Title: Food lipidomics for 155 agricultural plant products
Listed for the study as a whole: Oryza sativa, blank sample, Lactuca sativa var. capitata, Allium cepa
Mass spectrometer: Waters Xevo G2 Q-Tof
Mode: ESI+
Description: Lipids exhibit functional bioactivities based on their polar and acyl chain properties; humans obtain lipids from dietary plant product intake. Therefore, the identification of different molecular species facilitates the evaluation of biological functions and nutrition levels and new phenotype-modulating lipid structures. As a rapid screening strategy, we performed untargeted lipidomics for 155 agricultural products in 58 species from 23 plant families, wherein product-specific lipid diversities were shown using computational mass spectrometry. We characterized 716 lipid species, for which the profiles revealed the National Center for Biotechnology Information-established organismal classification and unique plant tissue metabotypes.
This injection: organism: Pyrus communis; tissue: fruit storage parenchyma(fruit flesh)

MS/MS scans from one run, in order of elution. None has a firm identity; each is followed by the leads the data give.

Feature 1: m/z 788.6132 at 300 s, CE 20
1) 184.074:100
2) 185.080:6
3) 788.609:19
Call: Ion C44H87NO8P+, likely [M+H]+ of C44H86NO8P; structure open. Likely class: Glycerophospholipids. This scan alone may not settle the call. Estimated probability 0.77.

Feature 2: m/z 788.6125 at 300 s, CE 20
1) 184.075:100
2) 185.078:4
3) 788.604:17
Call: Ion C44H87NO8P+, likely [M+H]+ of C44H86NO8P; structure open. Estimated probability 0.73.

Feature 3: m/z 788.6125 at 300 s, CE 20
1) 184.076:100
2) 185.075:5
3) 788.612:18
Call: Ion C44H87NO8P+, likely [M+H]+ of C44H86NO8P; structure open. This scan alone may not settle the call. Estimated probability 0.77.
Annotated peaks: 788.612 precursor; 184.076 C12H10NO+

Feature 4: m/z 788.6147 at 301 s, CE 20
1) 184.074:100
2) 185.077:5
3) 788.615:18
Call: Ion C44H87NO8P+, likely [M+H]+ of C44H86NO8P; structure open. Estimated probability 0.73.

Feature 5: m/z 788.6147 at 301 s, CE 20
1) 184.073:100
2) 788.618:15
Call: Ion C44H87NO8P+, likely [M+H]+ of C44H86NO8P; structure open. Estimated probability 0.87.
Annotated peaks: 788.618 precursor; 184.073 C5H15NO4P+

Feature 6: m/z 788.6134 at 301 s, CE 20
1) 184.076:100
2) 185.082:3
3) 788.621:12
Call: Ion C44H87NO8P+, likely [M+H]+ of C44H86NO8P; structure open. Estimated probability 0.82.
Annotated peaks: 788.621 precursor; 184.076 C12H10NO+

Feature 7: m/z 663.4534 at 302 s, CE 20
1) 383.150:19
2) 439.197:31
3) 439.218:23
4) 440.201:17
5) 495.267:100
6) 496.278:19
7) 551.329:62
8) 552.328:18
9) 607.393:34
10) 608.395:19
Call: [M+H]+ of C42H63O4P, probably Tris(2,4-di-tert-butylphenyl)phosphate, CC(C)(C)c1ccc(OP(=O)(Oc2ccc(C(C)(C)C)cc2C(C)(C)C)Oc2ccc(C(C)(C)C)cc2C(C)(C)C)c(C(C)(C)C)c1. Likely class: Organic phosphoric acids and derivatives. Estimated probability 0.80.
Annotated peaks: 607.393 C38H56O4P+; 551.329 C34H48O4P+; 495.267 C30H40O4P+
Ranked candidates for C42H63O4P [M+H]+: Tris(2,4-di-tert-butylphenyl)phosphate, CC(C)(C)c1ccc(OP(=O)(Oc2ccc(C(C)(C)C)cc2C(C)(C)C)Oc2ccc(C(C)(C)C)cc2C(C)(C)C)c(C(C)(C)C)c1, p=0.80; none of these, p=0.20

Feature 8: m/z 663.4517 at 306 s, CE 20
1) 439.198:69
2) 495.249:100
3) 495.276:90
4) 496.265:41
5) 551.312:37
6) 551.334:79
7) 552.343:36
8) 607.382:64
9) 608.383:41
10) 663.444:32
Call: Composition C42H64O4P+; not identified further. This scan alone may not settle the call. Much of the strong signal is not assigned to this ion.

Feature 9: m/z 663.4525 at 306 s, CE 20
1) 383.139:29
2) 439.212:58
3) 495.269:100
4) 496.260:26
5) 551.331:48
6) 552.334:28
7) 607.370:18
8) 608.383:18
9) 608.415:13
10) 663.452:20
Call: Tentatively Tris(2,4-di-tert-butylphenyl)phosphate, CC(C)(C)c1ccc(OP(=O)(Oc2ccc(C(C)(C)C)cc2C(C)(C)C)Oc2ccc(C(C)(C)C)cc2C(C)(C)C)c(C(C)(C)C)c1 (C42H63O4P, [M+H]+). Estimated probability 0.53.
Annotated peaks: 663.452 precursor; 551.331 C34H48O4P+; 495.269 C30H40O4P+; 383.139 C22H24O4P+
Ranked candidates for C42H63O4P [M+H]+: Tris(2,4-di-tert-butylphenyl)phosphate, CC(C)(C)c1ccc(OP(=O)(Oc2ccc(C(C)(C)C)cc2C(C)(C)C)Oc2ccc(C(C)(C)C)cc2C(C)(C)C)c(C(C)(C)C)c1, p=0.53; tris(2,5-ditert-butylphenyl) phosphate, CC(C)(C)c1ccc(C(C)(C)C)c(OP(=O)(Oc2cc(C(C)(C)C)ccc2C(C)(C)C)Oc2cc(C(C)(C)C)ccc2C(C)(C)C)c1, p=0.05; tris(2,6-ditert-butylphenyl) phosphate, CC(C)(C)c1cccc(C(C)(C)C)c1OP(=O)(Oc1c(C(C)(C)C)cccc1C(C)(C)C)Oc1c(C(C)(C)C)cccc1C(C)(C)C, p=0.04; none of these, p=0.38

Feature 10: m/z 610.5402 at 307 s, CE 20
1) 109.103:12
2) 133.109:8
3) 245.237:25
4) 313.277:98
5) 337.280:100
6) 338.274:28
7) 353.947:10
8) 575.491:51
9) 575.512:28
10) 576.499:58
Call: Composition C37H72NO5+; not identified further.

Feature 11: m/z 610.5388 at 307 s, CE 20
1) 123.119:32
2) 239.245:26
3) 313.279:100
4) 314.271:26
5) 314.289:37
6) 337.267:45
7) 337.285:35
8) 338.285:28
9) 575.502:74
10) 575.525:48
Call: Best ion formula, uncertain: C37H72NO5+. Estimated probability 0.85.
Annotated peaks: 575.502 C37H67O4+; 314.271 C18H36NO3+

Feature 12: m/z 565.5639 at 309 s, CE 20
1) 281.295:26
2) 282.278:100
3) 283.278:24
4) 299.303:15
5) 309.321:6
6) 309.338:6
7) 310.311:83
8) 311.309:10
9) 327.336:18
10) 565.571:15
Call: Likely N-[2-(hexadecanoylamino)ethyl]octadecanamide, CCCCCCCCCCCCCCCCCC(=O)NCCNC(=O)CCCCCCCCCCCCCCC or a close isomer (C36H72N2O2, [M+H]+). Estimated probability 0.73.
Annotated peaks: 565.571 precursor; 327.336 C20H43N2O+; 311.309 C19H39N2O+; 310.311 C20H40NO+; 299.303 C18H39N2O+; 283.278 C17H35N2O+; 282.278 C18H36NO+; 281.295 C18H37N2+
Ranked candidates for C36H72N2O2 [M+H]+: N-[2-(hexadecanoylamino)ethyl]octadecanamide, CCCCCCCCCCCCCCCCCC(=O)NCCNC(=O)CCCCCCCCCCCCCCC, p=0.73; none of these, p=0.27

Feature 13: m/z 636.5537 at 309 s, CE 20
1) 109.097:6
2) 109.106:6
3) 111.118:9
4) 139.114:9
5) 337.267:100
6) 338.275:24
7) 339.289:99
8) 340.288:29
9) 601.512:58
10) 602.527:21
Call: Composition C39H74NO5+; not identified further. This scan alone may not settle the call.

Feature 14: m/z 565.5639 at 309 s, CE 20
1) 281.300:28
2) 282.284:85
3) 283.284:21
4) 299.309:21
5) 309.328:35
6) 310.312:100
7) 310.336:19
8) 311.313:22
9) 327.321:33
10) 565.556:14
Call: Tentatively N-[2-(hexadecanoylamino)ethyl]octadecanamide, CCCCCCCCCCCCCCCCCC(=O)NCCNC(=O)CCCCCCCCCCCCCCC or a related isomer (C36H72N2O2, [M+H]+). This scan alone may not settle the call. Estimated probability 0.69.
Annotated peaks: 310.312 C20H40NO+; 309.328 C20H41N2+; 299.309 C18H39N2O+
Ranked candidates for C36H72N2O2 [M+H]+: N-[2-(hexadecanoylamino)ethyl]octadecanamide, CCCCCCCCCCCCCCCCCC(=O)NCCNC(=O)CCCCCCCCCCCCCCC, p=0.69; none of these, p=0.31

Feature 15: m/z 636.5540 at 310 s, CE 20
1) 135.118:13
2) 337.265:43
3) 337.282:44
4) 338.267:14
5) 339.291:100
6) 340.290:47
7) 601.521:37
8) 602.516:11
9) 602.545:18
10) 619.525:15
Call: Best ion formula, uncertain: C39H74NO5+. Estimated probability 0.87.
Annotated peaks: 619.525 C39H71O5+; 602.516 C38H68NO4+; 601.521 C39H69O4+; 339.291 C21H39O3+; 135.118 C10H15+

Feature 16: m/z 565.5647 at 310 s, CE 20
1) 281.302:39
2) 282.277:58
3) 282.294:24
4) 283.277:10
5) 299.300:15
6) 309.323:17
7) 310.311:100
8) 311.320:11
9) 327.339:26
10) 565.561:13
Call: Likely N-[2-(hexadecanoylamino)ethyl]octadecanamide, CCCCCCCCCCCCCCCCCC(=O)NCCNC(=O)CCCCCCCCCCCCCCC or a close isomer (C36H72N2O2, [M+H]+). Estimated probability 0.70.
Annotated peaks: 565.561 precursor; 327.339 C20H43N2O+; 310.311 C20H40NO+; 283.277 C17H35N2O+; 282.277 C18H36NO+
Ranked candidates for C36H72N2O2 [M+H]+: N-[2-(hexadecanoylamino)ethyl]octadecanamide, CCCCCCCCCCCCCCCCCC(=O)NCCNC(=O)CCCCCCCCCCCCCCC, p=0.70; none of these, p=0.30

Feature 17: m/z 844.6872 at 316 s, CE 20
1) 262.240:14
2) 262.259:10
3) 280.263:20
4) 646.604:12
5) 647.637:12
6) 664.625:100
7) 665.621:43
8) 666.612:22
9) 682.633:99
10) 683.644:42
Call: Ion C48H94NO10+, likely [M+H]+ of C48H93NO10; structure open. Likely class: Sphingolipids. This scan alone may not settle the call. Estimated probability 0.92.
Annotated peaks: 682.633 C42H84NO5+; 666.612 C45H80NO2+; 665.621 C46H81O2+; 664.625 C42H82NO4+; 647.637 C43H83O3+; 280.263 C18H34NO+; 262.240 C14H32NO3+

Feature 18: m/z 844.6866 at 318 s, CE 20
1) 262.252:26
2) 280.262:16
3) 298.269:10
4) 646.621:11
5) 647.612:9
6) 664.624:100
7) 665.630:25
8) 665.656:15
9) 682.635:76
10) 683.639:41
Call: Tentatively the lipid HexCer 42:1;O4 (C48H93NO10, [M+H]+). Estimated probability 0.55.
Annotated peaks: 683.639 C46H83O3+; 682.635 C42H84NO5+; 665.656 C47H85O+; 664.624 C42H82NO4+; 647.612 C46H79O+; 280.262 C18H34NO+; 262.252 C18H32N+

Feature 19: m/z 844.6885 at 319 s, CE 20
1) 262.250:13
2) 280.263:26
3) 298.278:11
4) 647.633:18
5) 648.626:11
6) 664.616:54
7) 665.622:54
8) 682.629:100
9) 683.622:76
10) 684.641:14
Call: Ion C48H94NO10+, likely [M+H]+ of C48H93NO10; structure open. Estimated probability 0.88.
Annotated peaks: 683.622 C42H83O6+; 682.629 C42H84NO5+; 665.622 C46H81O2+; 648.626 C42H82NO3+; 647.633 C43H83O3+; 280.263 C18H34NO+; 262.250 C18H32N+

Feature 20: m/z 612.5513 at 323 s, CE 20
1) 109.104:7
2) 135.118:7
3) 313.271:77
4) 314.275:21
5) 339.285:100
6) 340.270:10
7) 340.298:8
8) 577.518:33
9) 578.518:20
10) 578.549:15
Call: Composition C37H74NO5+; not identified further.

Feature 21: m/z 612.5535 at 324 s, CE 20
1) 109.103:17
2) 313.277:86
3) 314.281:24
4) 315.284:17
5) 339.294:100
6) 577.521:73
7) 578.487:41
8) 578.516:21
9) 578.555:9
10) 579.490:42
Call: Composition C37H74NO5+; not identified further.

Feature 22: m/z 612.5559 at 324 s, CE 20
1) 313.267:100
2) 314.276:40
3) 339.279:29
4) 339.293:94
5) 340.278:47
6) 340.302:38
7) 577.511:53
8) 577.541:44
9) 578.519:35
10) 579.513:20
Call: Composition C37H74NO5+; not identified further. Much of the strong signal is not assigned to this ion.

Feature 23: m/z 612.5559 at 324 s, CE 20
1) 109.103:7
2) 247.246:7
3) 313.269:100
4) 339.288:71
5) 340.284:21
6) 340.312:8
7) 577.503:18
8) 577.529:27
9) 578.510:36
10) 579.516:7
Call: Composition C37H74NO5+; not identified further.

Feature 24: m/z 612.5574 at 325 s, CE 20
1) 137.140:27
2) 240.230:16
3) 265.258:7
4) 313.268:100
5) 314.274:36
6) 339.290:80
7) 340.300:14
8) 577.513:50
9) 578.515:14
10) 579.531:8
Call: Composition C37H74NO5+; not identified further. This scan alone may not settle the call.

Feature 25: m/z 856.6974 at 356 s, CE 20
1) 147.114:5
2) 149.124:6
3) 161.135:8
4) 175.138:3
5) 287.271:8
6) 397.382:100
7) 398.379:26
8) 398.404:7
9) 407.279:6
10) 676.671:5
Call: Best ion formula, uncertain: C53H94NO7+. Estimated probability 0.85.
Annotated peaks: 676.671 C48H86N+; 407.279 C24H39O5+; 398.379 C28H48N+; 397.382 C29H49+; 287.271 C21H35+

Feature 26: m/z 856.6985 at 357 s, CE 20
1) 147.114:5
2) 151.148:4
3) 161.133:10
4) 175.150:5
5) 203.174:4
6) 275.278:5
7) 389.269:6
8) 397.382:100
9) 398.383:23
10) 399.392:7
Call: Tentatively CCCCCCC=CCC=CCCCCCCCC(=O)OCC1OC(OC2CCC3(C)C(=CCC4C3CCC3(C)C(C(C)CCC(C)C(C)C)CCC43)C2)C(O)C(O)C1O or a related isomer (C53H90O7, [M+NH4]+). Likely class: Steroids and steroid derivatives. Estimated probability 0.52.
Annotated peaks: 397.382 C29H49+; 389.269 C24H37O4+; 175.150 C13H19+; 161.133 C12H17+; 151.148 C11H19+
Ranked candidates for C53H90O7 [M+NH4]+: CCCCCCC=CCC=CCCCCCCC(=O)OCC1OC(OC2CCC3(C)C(=CCC4C3CCC3(C)C(C(C)CCC(CC)C(C)C)CCC43)C2)C(O)C(O)C1O, p=0.27; CCCCCC=CCC=CCCCCCCCC(=O)OC1C(O)C(CO)OC(OC2CCC3(C)C(=CCC4C3CCC3(C)C(C(C)CCC(CC)C(C)C)CCC43)C2)C1O, p=0.13; CCCCCCC=CCC=CCCCCCCCC(=O)OCC1OC(OC2CCC3(C)C(=CCC4C3CCC3(C)C(C(C)CCC(C)C(C)C)CCC43)C2)C(O)C(O)C1O, p=0.05; none of these, p=0.55

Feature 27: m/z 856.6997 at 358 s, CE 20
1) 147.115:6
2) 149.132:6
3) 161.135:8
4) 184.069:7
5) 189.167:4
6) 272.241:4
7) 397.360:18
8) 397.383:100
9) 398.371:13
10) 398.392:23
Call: Likely CCCCCC=CCC=CCCCCCCCC(=O)OCC1OC(OC2CCC3(C)C(=CCC4C3CCC3(C)C(C(C)CCC(CC)C(C)C)CCC43)C2)C(O)C(O)C1O or a close isomer (C53H90O7, [M+NH4]+). Estimated probability 0.76.
Annotated peaks: 397.383 C29H49+; 149.132 C11H17+; 147.115 C11H15+
Ranked candidates for C53H90O7 [M+NH4]+: CCCCCC=CCC=CCCCCCCCC(=O)OCC1OC(OC2CCC3(C)C(=CCC4C3CCC3(C)C(C(C)CCC(CC)C(C)C)CCC43)C2)C(O)C(O)C1O, p=0.45; CCCCCCC=CCC=CCCCCCCCC(=O)OCC1OC(OC2CCC3(C)C(=CCC4C3CCC3(C)C(C(C)CCC(C)C(C)C)CCC43)C2)C(O)C(O)C1O, p=0.06; CCCCCCC=CCC=CCCCCCCC(=O)OCC1OC(OC2CCC3(C)C(=CCC4C3CCC3(C)C(C(C)CCC(CC)C(C)C)CCC43)C2)C(O)C(O)C1O, p=0.04; CCCCCCCCCC=CCCCCCCCC(=O)OCC1OC(OC2CCC3(C)C(=CCC4C3CCC3(C)C(C(C)C=CC(C)C(C)C)CCC43)C2)C(O)C(O)C1O, p=0.04; none of these, p=0.41

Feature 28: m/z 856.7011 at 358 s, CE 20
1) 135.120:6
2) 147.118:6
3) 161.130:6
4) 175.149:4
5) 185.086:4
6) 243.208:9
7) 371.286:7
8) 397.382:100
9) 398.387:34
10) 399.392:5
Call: Tentatively CCCCCCC=CCC=CCCCCCCC(=O)OCC1OC(OC2CCC3(C)C(=CCC4C3CCC3(C)C(C(C)CCC(CC)C(C)C)CCC43)C2)C(O)C(O)C1O or a related isomer (C53H90O7, [M+NH4]+). Likely class: Steroids and steroid derivatives. Estimated probability 0.50.
Annotated peaks: 397.382 C29H49+; 243.208 C18H27+; 175.149 C13H19+; 147.118 C11H15+
Ranked candidates for C53H90O7 [M+NH4]+: CCCCCC=CCC=CCCCCCCCC(=O)OCC1OC(OC2CCC3(C)C(=CCC4C3CCC3(C)C(C(C)CCC(CC)C(C)C)CCC43)C2)C(O)C(O)C1O, p=0.30; Isofucosterol 3-O-[6-O-(9-Octadecenoyl)-b-glucopyranoside], CC=C(CCC(C)C1CCC2C3CC=C4CC(OC5OC(COC(=O)CCCCCCCC=CCCCCCCCC)C(O)C(O)C5O)CCC4(C)C3CCC12C)C(C)C, p=0.09; CCCCCCC=CCC=CCCCCCCCC(=O)OCC1OC(OC2CCC3(C)C(=CCC4C3CCC3(C)C(C(C)CCC(C)C(C)C)CCC43)C2)C(O)C(O)C1O, p=0.06; CCCCCCCCCC=CCCCCCCCC(=O)OCC1OC(OC2CCC3(C)C(=CCC4C3CCC3(C)C(C(C)C=CC(C)C(C)C)CCC43)C2)C(O)C(O)C1O, p=0.05; CCCCCCC=CCC=CCCCCCCC(=O)OCC1OC(OC2CCC3(C)C(=CCC4C3CCC3(C)C(C(C)CCC(CC)C(C)C)CCC43)C2)C(O)C(O)C1O, p=0.05; none of these, p=0.45

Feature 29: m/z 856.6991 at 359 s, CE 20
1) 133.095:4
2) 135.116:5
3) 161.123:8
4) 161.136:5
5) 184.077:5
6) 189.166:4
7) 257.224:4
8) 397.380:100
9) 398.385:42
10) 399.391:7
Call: Tentatively CCCCCCC=CCC=CCCCCCCCC(=O)OCC1OC(OC2CCC3(C)C(=CCC4C3CCC3(C)C(C(C)CCC(C)C(C)C)CCC43)C2)C(O)C(O)C1O or a related isomer (C53H90O7, [M+NH4]+). Estimated probability 0.52.
Annotated peaks: 397.380 C29H49+; 257.224 C19H29+; 184.077 C12H10NO+; 135.116 C10H15+
Ranked candidates for C53H90O7 [M+NH4]+: CCCCCCC=CCC=CCCCCCCC(=O)OCC1OC(OC2CCC3(C)C(=CCC4C3CCC3(C)C(C(C)CCC(CC)C(C)C)CCC43)C2)C(O)C(O)C1O, p=0.27; CCCCCC=CCC=CCCCCCCCC(=O)OC1C(O)C(CO)OC(OC2CCC3(C)C(=CCC4C3CCC3(C)C(C(C)CCC(CC)C(C)C)CCC43)C2)C1O, p=0.13; CCCCCCC=CCC=CCCCCCCCC(=O)OCC1OC(OC2CCC3(C)C(=CCC4C3CCC3(C)C(C(C)CCC(C)C(C)C)CCC43)C2)C(O)C(O)C1O, p=0.05; none of these, p=0.55

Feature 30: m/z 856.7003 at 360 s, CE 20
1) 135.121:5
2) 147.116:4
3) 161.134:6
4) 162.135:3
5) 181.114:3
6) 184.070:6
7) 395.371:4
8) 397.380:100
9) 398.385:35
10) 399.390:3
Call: Tentatively CCCCCCC=CCC=CCCCCCCCC(=O)OCC1OC(OC2CCC3(C)C(=CCC4C3CCC3(C)C(C(C)CCC(C)C(C)C)CCC43)C2)C(O)C(O)C1O or a related isomer (C53H90O7, [M+NH4]+). Estimated probability 0.52.
Annotated peaks: 397.380 C29H49+; 395.371 C29H47+; 161.134 C12H17+
Ranked candidates for C53H90O7 [M+NH4]+: CCCCCCC=CCC=CCCCCCCC(=O)OCC1OC(OC2CCC3(C)C(=CCC4C3CCC3(C)C(C(C)CCC(CC)C(C)C)CCC43)C2)C(O)C(O)C1O, p=0.27; CCCCCC=CCC=CCCCCCCCC(=O)OC1C(O)C(CO)OC(OC2CCC3(C)C(=CCC4C3CCC3(C)C(C(C)CCC(CC)C(C)C)CCC43)C2)C1O, p=0.13; CCCCCCC=CCC=CCCCCCCCC(=O)OCC1OC(OC2CCC3(C)C(=CCC4C3CCC3(C)C(C(C)CCC(C)C(C)C)CCC43)C2)C(O)C(O)C1O, p=0.05; none of these, p=0.55

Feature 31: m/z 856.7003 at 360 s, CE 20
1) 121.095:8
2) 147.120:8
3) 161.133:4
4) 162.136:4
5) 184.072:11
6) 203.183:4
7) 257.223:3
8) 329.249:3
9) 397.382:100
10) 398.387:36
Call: Tentatively CCCCCCC=CCC=CCCCCCCCC(=O)OCC1OC(OC2CCC3(C)C(=CCC4C3CCC3(C)C(C(C)CCC(C)C(C)C)CCC43)C2)C(O)C(O)C1O or a related isomer (C53H90O7, [M+NH4]+). Estimated probability 0.52.
Annotated peaks: 397.382 C29H49+; 161.133 C12H17+
Ranked candidates for C53H90O7 [M+NH4]+: CCCCCCC=CCC=CCCCCCCC(=O)OCC1OC(OC2CCC3(C)C(=CCC4C3CCC3(C)C(C(C)CCC(CC)C(C)C)CCC43)C2)C(O)C(O)C1O, p=0.27; CCCCCC=CCC=CCCCCCCCC(=O)OC1C(O)C(CO)OC(OC2CCC3(C)C(=CCC4C3CCC3(C)C(C(C)CCC(CC)C(C)C)CCC43)C2)C1O, p=0.13; CCCCCCC=CCC=CCCCCCCCC(=O)OCC1OC(OC2CCC3(C)C(=CCC4C3CCC3(C)C(C(C)CCC(C)C(C)C)CCC43)C2)C(O)C(O)C1O, p=0.05; none of these, p=0.55

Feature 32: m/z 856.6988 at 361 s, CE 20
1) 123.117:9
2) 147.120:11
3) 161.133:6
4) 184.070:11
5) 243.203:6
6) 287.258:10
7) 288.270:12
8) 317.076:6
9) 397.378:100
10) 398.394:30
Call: Best ion formula, uncertain: C53H94NO7+. Much of the strong signal is not assigned to this ion.

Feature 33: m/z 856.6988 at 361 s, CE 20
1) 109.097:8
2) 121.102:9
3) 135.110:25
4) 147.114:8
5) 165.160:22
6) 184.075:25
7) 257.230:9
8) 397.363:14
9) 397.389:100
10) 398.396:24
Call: Best ion formula, uncertain: C53H94NO7+. Estimated probability 0.76.
Annotated peaks: 398.396 C25H52NO2+; 184.075 C12H10NO+; 121.102 C9H13+

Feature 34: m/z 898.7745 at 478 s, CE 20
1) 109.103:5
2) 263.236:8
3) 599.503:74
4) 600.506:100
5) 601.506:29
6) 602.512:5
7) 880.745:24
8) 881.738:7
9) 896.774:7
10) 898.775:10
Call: Composition C57H102NO6+; not identified further. The selected precursor is its M+2 isotope peak. Estimated probability 0.96.
